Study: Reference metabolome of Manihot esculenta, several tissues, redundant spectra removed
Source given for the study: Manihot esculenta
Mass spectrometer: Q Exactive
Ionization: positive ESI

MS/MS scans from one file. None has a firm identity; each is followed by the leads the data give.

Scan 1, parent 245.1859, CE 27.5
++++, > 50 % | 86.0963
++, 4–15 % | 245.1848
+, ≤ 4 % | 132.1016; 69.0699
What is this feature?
Tentatively H-Leu-Ile-OH, CCC(C)C(NC(=O)C(N)CC(C)C)C(=O)O or a related isomer (C12H24N2O3, [M+H]+). Likely class: Carboxylic acids and derivatives. (p = 0.52).
Structure candidates for C12H24N2O3 [M+H]+, most likely first: Isoleucylisoleucine, CCC(C)C(N)C(=O)NC(C(=O)O)C(C)CC 0.06; Leucylleucine, CC(C)CC(N)C(=O)NC(CC(C)C)C(=O)O 0.05; H-Leu-Ile-OH, CCC(C)C(NC(=O)C(N)CC(C)C)C(=O)O 0.05; H-Ile-Leu-OH, CCC(C)C(N)C(=O)NC(CC(C)C)C(=O)O 0.04; something else 0.80

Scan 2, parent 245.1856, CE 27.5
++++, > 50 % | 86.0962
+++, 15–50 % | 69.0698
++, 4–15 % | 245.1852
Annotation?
Tentatively H-Leu-Ile-OH, CCC(C)C(NC(=O)C(N)CC(C)C)C(=O)O or a related isomer (C12H24N2O3, [M+H]+). Likely class: Carboxylic acids and derivatives. (p = 0.52).
Structure candidates for C12H24N2O3 [M+H]+, most likely first: Isoleucylisoleucine, CCC(C)C(N)C(=O)NC(C(=O)O)C(C)CC 0.06; Leucylleucine, CC(C)CC(N)C(=O)NC(CC(C)C)C(=O)O 0.05; H-Leu-Ile-OH, CCC(C)C(NC(=O)C(N)CC(C)C)C(=O)O 0.05; H-Ile-Leu-OH, CCC(C)C(N)C(=O)NC(CC(C)C)C(=O)O 0.04; something else 0.80

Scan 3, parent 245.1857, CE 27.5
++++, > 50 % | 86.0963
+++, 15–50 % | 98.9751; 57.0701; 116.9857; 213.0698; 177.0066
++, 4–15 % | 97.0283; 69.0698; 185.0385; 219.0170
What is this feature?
Fragment formulas: 97.0283 C5H5O2+, 86.0963 C5H12N+, 57.0701 C4H9+. Likely formula C12H24N2O3 ([M+H]+, ion C12H25N2O3+). Likely class: Carboxylic acids and derivatives. (p = 0.83)

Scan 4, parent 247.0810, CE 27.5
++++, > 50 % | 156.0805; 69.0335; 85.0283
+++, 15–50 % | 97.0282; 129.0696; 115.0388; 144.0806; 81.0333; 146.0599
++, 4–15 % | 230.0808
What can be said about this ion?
Losses from the precursor: C5H8O4 to 115.0388, C6H10O5 to 85.0283. Main product ions: 97.0282 C5H5O2+, 85.0283 C4H5O2+, 69.0335 C4H5O+. Tentative composition C10H15O7+. (p = 0.80)

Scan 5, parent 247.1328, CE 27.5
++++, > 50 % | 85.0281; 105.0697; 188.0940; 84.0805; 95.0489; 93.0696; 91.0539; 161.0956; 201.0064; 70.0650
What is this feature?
Low-mass fragments fit 105.0697 C8H9+, 95.0489 C6H7O+, 93.0696 C7H9+, 85.0281 C4H5O2+, 84.0805 C5H10N+. Commonly read as 84.0805 (lysine or pipecolate immonium), though other structures fit.

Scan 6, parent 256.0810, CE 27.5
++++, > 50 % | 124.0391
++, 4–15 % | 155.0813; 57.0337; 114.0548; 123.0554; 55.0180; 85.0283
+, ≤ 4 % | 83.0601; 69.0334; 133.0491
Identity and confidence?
Losses from the precursor: C5H8O4 to 124.0391. Peaks explained: 124.0391 C6H6NO2+, 114.0548 C5H8NO2+, 57.0337 C3H5O+. [M+H]+ of C11H13NO6; best candidate, uncertain: ribosylnicotinic acid, O=C([O-])c1ccc[n+](C2OC(CO)C(O)C2O)c1. (p = 0.69).
Structure candidates for C11H13NO6 [M+H]+, most likely first: ribosylnicotinic acid, O=C([O-])c1ccc[n+](C2OC(CO)C(O)C2O)c1 0.69; O=C([O-])c1ccc[n+](C2OCC(O)C(O)C2O)c1 0.06; something else 0.25

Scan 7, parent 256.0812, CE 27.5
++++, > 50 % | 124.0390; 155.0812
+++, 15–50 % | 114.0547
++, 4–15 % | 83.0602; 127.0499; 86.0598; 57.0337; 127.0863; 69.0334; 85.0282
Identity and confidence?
Losses from the precursor: C5H8O4 to 124.0390. [M+H]+ of C11H13NO6; best candidate, uncertain: ribosylnicotinic acid, O=C([O-])c1ccc[n+](C2OC(CO)C(O)C2O)c1. (p = 0.69).
Structure candidates for C11H13NO6 [M+H]+, most likely first: ribosylnicotinic acid, O=C([O-])c1ccc[n+](C2OC(CO)C(O)C2O)c1 0.69; O=C([O-])c1ccc[n+](C2OCC(O)C(O)C2O)c1 0.06; something else 0.25

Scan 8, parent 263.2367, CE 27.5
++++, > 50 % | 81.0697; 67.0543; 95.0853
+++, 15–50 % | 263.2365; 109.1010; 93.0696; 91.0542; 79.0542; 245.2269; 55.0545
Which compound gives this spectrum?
Losses from the precursor: H2O to 245.2269. The ion is C18H31O+. Likely class: Fatty Acyls. (p = 1.00)
